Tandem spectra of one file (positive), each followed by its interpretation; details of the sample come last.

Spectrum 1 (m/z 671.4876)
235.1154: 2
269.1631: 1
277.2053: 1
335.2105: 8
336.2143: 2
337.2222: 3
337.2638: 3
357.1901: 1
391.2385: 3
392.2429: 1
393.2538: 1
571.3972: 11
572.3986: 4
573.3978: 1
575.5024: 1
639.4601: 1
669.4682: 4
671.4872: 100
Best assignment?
Mass differences fit CH4O to 639.4601. Formula: undetermined. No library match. RT = 6.9 min

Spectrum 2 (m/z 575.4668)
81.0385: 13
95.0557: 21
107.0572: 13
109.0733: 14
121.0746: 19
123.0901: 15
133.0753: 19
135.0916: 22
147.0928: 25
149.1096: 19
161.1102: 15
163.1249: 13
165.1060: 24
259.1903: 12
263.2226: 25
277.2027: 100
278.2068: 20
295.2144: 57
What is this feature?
Fragments with one fitting formula: 135.0916 C8H11N2+, 133.0753 C8H9N2+. Formula: undetermined. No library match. RT = 6.7 min

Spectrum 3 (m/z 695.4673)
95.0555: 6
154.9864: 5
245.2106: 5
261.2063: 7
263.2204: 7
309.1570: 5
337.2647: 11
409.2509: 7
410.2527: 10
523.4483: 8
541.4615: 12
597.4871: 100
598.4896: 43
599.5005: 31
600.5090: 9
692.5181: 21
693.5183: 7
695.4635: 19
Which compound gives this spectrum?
Tentative composition C39H68O8P+. RT = 6.9 min.
Peak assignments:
  245.2106 C14H29O3+
  261.2063 C14H29O4+
  263.2204 C14H31O4+
  409.2509 C23H38O4P+
  541.4615 C36H61O3+
  597.4871 C39H65O4+ loss of H3PO4
  599.5005 C39H67O4+ loss of HO4P
  695.4635 C39H68O8P+ precursor

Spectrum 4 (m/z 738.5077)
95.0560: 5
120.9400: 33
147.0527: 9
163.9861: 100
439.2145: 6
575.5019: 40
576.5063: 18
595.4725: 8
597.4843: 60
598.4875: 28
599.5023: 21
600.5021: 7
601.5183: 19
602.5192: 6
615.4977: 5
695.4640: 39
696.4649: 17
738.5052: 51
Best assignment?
Likely the lipid PE 34:2 (C39H74NO8P, [M+Na]+). This ion alone may not settle the call. RT = 6.8 min.
Peak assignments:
  597.4843 C37H66NaO4+
  599.5023 C37H68NaO4+
  601.5183 C37H70NaO4+
  615.4977 C37H68NaO5+
  695.4640 C37H69NaO8P+ loss of C2H5N
  738.5052 C39H74NNaO8P+ precursor

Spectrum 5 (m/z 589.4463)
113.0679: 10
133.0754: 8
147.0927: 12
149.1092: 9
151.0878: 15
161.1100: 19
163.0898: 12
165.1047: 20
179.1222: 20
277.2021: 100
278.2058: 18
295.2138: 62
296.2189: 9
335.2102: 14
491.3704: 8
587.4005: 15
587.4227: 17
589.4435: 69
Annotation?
Fragments with one fitting formula: 133.0754 C8H9N2+. Formula: undetermined. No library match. RT = 6.6 min

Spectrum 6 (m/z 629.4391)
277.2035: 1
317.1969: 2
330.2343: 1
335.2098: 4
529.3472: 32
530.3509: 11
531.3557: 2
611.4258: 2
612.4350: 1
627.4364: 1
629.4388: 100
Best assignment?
Formula: undetermined. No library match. RT = 6.7 min

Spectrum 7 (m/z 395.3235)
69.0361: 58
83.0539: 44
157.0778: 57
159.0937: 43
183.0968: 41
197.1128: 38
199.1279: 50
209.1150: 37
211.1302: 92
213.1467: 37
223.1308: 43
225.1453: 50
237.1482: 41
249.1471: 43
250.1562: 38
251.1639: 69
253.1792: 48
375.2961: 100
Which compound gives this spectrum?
Formula: undetermined. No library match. RT = 6.6 min

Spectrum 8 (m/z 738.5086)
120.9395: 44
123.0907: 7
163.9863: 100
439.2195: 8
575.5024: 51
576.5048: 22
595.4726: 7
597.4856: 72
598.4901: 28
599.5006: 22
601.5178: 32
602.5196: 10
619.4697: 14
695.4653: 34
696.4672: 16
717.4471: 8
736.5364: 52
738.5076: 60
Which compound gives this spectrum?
Tentatively the lipid PE 34:2 (C39H74NO8P, [M+Na]+). This ion alone may not settle the call. RT = 6.9 min.
Peak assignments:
  439.2195 C21H37NaO6P+
  599.5006 C37H68NaO4+
  601.5178 C37H70NaO4+
  695.4653 C37H69NaO8P+ loss of C2H5N
  738.5076 C39H74NNaO8P+ precursor

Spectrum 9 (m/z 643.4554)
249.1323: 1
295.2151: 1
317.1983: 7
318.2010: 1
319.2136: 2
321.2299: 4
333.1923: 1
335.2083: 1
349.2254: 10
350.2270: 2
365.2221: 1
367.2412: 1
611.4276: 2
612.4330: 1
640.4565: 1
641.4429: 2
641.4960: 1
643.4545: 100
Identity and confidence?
Tentative composition C37H64NaO7+. A better scan would help confirm this. RT = 6.6 min

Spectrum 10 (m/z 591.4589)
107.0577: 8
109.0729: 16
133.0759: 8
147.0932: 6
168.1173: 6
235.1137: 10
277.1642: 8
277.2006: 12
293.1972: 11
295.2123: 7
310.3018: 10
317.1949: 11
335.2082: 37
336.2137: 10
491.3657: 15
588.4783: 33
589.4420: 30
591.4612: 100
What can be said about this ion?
Fragments with one fitting formula: 133.0759 C8H9N2+. Formula: undetermined. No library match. RT = 6.9 min

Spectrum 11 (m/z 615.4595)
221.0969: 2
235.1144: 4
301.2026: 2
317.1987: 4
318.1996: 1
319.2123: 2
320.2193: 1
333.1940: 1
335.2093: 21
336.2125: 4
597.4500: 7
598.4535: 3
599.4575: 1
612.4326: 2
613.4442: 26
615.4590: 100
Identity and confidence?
Mass differences fit H2O to 597.4500. Candidate ion formulas, none certain: C33H63N2O8+ (88% of fragment height). Top candidate: [M+H]+ of C33H62N2O8. Assuming C33H63N2O8+: fragments: 597.4500 C33H61N2O7+, 319.2123 C16H31O6+, 301.2026 C16H29O5+, 221.0969 C16H13O+. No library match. RT = 6.7 min

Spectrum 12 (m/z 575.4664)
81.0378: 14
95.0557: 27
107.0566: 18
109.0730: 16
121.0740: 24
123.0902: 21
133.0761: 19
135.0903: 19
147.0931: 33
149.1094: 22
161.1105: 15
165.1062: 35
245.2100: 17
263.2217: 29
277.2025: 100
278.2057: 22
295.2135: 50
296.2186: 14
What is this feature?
Fragments with one fitting formula: 133.0761 C8H9N2+. Formula: undetermined. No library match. RT = 6.7 min

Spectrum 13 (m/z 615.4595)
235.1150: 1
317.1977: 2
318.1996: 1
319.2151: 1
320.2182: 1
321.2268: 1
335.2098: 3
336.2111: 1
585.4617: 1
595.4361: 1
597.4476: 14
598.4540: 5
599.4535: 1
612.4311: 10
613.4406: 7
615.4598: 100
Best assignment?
Mass differences fit H2O to 597.4476. Candidate ion formulas, none certain: C33H63N2O8+ (86% of fragment height). Top candidate: [M+H]+ of C33H62N2O8. Assuming C33H63N2O8+: fragments: 597.4476 C33H61N2O7+, 321.2268 C16H33O6+. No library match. RT = 6.6 min

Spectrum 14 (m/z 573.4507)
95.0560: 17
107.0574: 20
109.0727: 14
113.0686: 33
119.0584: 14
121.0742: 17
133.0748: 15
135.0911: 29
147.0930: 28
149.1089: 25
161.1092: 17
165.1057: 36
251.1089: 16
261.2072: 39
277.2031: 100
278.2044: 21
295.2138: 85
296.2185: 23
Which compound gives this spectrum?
Fragments with one fitting formula: 135.0911 C8H11N2+. Formula: undetermined. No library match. RT = 6.5 min

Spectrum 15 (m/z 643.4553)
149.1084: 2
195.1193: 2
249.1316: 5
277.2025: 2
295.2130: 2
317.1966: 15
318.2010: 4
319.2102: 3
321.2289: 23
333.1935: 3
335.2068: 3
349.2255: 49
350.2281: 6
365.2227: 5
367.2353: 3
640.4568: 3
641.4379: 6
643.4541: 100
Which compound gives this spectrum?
Tentative composition C37H64NaO7+. A better scan would help confirm this. RT = 6.6 min

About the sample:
Organism or sample type: Alboleptonia adnatifolia
MS platform: impact HD
Study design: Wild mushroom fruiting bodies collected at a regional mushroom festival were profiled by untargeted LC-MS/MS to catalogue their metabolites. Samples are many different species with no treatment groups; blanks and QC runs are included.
Material: mushroom fruiting body tissue
Extract: methanol
Setting: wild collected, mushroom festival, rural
Study: Mount Pisgah Mushrooms 2019 Samples
MassIVE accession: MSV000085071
